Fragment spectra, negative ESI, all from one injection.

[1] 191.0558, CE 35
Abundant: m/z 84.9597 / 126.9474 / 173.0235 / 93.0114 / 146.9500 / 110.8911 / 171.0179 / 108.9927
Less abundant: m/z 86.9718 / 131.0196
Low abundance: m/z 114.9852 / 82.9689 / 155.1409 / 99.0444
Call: Best ion formula, uncertain: C7H11O6-. Much of the strong signal is not assigned to this ion. Elutes at 67.7 min.

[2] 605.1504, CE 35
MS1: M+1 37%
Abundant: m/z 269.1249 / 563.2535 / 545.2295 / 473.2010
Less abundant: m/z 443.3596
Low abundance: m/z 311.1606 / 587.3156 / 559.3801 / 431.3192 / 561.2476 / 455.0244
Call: Best ion formula, uncertain: C28H29O15-. This scan alone may not settle the call. Much of the strong signal is not assigned to this ion. Elutes at 67.7 min.

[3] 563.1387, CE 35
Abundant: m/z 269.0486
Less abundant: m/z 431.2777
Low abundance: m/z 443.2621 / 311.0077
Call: The ion is C26H27O14-. This scan alone may not settle the call. Much of the strong signal is not assigned to this ion. The spectrum may be mixed. Elutes at 67.9 min.

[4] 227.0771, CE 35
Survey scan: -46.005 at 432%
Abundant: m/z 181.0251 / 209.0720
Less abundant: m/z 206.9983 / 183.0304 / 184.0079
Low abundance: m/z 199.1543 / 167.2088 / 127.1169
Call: Best ion formula, uncertain: C7H15O8-. Another ion of the same compound would help confirm this. Much of the strong signal is not assigned to this ion. Elutes at 67.9 min.

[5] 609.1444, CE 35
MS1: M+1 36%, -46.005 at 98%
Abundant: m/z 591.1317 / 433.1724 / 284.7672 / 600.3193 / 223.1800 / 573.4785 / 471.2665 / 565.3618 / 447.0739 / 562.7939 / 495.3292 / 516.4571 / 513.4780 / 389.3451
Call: Best ion formula, uncertain: C27H29O16-. Another ion of the same compound would help confirm this. Much of the strong signal is not assigned to this ion. Elutes at 68.0 min.

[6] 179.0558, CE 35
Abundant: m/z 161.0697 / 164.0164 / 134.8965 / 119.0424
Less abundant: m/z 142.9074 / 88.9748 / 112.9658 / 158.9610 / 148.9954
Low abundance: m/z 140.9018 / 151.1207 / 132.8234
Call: The ion is C6H11O6-. This scan alone may not settle the call. Much of the strong signal is not assigned to this ion. The spectrum may be mixed. Elutes at 68.1 min.

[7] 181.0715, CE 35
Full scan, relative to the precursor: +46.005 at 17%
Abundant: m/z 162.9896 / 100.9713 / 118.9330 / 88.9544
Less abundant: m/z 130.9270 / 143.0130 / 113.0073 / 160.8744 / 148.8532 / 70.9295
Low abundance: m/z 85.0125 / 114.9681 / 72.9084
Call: The ion is C6H13O6-. This scan alone may not settle the call. Much of the strong signal is not assigned to this ion. Elutes at 68.1 min.

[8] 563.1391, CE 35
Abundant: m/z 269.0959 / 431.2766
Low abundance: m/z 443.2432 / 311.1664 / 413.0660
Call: The ion is C26H27O14-. This scan alone may not settle the call. The spectrum may be mixed. Elutes at 68.2 min.

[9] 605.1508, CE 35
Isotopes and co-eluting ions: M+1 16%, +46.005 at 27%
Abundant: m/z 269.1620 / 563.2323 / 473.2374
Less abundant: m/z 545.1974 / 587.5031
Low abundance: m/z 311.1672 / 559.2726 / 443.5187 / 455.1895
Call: Best ion formula, uncertain: C28H29O15-. This scan alone may not settle the call. Much of the strong signal is not assigned to this ion. Elutes at 68.2 min.

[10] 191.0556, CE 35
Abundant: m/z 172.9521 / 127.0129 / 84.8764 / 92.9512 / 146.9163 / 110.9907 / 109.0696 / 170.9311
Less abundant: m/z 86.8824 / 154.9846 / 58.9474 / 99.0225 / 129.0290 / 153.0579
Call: Best ion formula, uncertain: C7H11O6-. This scan alone may not settle the call. Much of the strong signal is not assigned to this ion. Elutes at 68.3 min.

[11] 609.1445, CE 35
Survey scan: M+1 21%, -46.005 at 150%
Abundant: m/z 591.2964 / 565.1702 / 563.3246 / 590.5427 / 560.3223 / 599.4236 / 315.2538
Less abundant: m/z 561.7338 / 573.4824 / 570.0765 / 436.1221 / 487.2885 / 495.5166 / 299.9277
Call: Best ion formula, uncertain: C27H29O16-. This scan alone may not settle the call. Much of the strong signal is not assigned to this ion. Elutes at 68.3 min.

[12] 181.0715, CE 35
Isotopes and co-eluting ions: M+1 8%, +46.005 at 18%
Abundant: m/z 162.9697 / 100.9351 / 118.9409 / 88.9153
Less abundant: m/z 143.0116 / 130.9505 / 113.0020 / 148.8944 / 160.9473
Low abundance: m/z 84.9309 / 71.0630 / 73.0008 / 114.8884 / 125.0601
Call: Best ion formula, uncertain: C6H13O6-. This scan alone may not settle the call. Much of the strong signal is not assigned to this ion. Elutes at 68.5 min.

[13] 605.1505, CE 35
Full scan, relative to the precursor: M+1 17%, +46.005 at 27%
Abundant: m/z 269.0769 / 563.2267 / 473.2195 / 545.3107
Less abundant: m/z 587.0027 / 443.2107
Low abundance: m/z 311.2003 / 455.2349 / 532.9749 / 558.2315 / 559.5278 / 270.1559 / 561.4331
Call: Best ion formula, uncertain: C28H29O15-. This scan alone may not settle the call. Much of the strong signal is not assigned to this ion. Elutes at 68.6 min.

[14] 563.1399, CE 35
Abundant: m/z 269.0890 [C9H17O9-]
Less abundant: m/z 431.2548
Low abundance: m/z 311.0923 / 443.3347
Call: The ion is C26H27O14-. This scan alone may not settle the call. (p = 0.96) The spectrum may be mixed. Elutes at 68.8 min.
Candidates for C26H28O14 [M-H]-, with the chance of each: 12% Apiin, O=c1cc(-c2ccc(O)cc2)oc2cc(OC3OC(CO)C(O)C(O)C3OC3OCC(O)(CO)C3O)cc(O)c12; 88% something else

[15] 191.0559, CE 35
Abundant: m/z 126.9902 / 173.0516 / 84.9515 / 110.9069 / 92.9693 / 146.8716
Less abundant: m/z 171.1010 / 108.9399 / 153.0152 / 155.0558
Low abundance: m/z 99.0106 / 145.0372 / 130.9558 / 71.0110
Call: Best ion formula, uncertain: C7H11O6-. Much of the strong signal is not assigned to this ion. Elutes at 68.8 min.

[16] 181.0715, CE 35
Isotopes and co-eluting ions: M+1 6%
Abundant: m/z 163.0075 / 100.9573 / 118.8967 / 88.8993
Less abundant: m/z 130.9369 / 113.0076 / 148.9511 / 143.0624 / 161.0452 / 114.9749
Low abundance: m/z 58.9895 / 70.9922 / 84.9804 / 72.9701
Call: Best ion formula, uncertain: C6H13O6-. Much of the strong signal is not assigned to this ion. Elutes at 68.9 min.

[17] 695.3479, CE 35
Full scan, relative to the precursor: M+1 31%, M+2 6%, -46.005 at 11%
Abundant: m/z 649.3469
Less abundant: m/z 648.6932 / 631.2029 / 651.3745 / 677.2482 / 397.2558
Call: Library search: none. Formula candidates: C27H60N4O10PS2- (56% of fragment height). Elutes at 69.0 min.

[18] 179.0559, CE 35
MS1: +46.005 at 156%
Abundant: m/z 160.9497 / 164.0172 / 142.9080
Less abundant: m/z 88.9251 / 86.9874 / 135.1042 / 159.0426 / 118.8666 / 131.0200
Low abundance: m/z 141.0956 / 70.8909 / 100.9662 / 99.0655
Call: Best ion formula, uncertain: C6H11O6-. This scan alone may not settle the call. Much of the strong signal is not assigned to this ion. Elutes at 69.1 min.

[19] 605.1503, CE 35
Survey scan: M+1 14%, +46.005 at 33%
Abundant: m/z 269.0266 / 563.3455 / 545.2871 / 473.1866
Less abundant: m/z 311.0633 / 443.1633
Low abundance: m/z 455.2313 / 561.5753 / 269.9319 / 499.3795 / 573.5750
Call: Best ion formula, uncertain: C28H29O15-. This scan alone may not settle the call. Much of the strong signal is not assigned to this ion. Elutes at 69.1 min.

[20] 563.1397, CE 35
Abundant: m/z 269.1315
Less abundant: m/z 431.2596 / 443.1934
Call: The ion is C26H27O14-. This scan alone may not settle the call. The spectrum may be mixed. Elutes at 69.2 min.

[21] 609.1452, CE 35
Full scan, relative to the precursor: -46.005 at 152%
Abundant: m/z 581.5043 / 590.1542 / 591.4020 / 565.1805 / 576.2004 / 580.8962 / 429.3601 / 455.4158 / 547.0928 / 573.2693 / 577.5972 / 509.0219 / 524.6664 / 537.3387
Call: Best ion formula, uncertain: C27H29O16-. Much of the strong signal is not assigned to this ion. Elutes at 69.2 min.

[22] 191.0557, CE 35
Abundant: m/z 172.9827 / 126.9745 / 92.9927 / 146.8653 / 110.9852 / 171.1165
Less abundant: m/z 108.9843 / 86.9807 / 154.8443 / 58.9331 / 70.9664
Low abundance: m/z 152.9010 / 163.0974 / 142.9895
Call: Best ion formula, uncertain: C7H11O6-. This scan alone may not settle the call. Much of the strong signal is not assigned to this ion. The spectrum may be mixed. Elutes at 69.2 min.

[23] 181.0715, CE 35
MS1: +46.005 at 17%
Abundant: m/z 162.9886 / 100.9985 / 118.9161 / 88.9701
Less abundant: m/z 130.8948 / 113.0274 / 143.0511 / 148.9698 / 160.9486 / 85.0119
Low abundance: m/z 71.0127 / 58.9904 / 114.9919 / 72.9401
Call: Best ion formula, uncertain: C6H13O6-. This scan alone may not settle the call. Much of the strong signal is not assigned to this ion. Elutes at 69.4 min.

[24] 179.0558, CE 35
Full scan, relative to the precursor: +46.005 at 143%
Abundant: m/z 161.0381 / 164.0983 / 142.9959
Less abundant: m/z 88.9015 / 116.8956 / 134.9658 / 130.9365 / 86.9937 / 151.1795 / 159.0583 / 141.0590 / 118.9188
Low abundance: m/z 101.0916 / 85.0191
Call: Best ion formula, uncertain: C6H11O6-. This scan alone may not settle the call. Much of the strong signal is not assigned to this ion. Elutes at 69.4 min.

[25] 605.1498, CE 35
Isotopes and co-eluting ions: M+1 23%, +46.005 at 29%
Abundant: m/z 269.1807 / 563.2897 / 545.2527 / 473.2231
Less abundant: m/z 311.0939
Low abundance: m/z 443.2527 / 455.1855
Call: Best ion formula, uncertain: C28H29O15-. This scan alone may not settle the call. Much of the strong signal is not assigned to this ion. Elutes at 69.4 min.

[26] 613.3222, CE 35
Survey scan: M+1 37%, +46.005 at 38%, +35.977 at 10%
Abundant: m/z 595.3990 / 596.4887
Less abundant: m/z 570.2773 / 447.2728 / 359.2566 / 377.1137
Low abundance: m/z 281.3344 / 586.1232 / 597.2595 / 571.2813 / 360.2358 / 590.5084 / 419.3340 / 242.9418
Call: Best ion formula, uncertain: C31H49O12-. This scan alone may not settle the call. Much of the strong signal is not assigned to this ion. Elutes at 69.5 min.

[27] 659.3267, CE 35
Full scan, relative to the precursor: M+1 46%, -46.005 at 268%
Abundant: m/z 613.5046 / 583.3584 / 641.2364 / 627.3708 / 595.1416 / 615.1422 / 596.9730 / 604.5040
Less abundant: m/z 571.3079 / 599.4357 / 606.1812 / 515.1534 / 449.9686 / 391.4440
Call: Best ion formula, uncertain: C32H51O14-. Another ion of the same compound would help confirm this. Much of the strong signal is not assigned to this ion. Elutes at 69.6 min.

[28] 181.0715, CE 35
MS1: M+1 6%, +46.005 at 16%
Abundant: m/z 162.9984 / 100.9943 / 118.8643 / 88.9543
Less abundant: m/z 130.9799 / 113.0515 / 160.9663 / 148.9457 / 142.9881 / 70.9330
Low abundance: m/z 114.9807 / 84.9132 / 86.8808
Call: Best ion formula, uncertain: C6H13O6-. Much of the strong signal is not assigned to this ion. Elutes at 69.8 min.

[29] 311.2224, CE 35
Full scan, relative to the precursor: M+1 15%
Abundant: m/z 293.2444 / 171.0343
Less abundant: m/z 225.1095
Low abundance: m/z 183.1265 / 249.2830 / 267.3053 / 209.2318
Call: Best ion formula, uncertain: C18H31O4-. This scan alone may not settle the call. Much of the strong signal is not assigned to this ion. Elutes at 69.9 min.

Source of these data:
Listed for the study as a whole: Petroselinum crispum, blank sample
MS platform: LTQ-FT (Thermo Fisher Scientific)
Sample: treatment: cultivation shelf grown, 15N labeled; tissue: shoot; organism: Petroselinum crispum
Data set: LC-MS analysis of parsley
Repository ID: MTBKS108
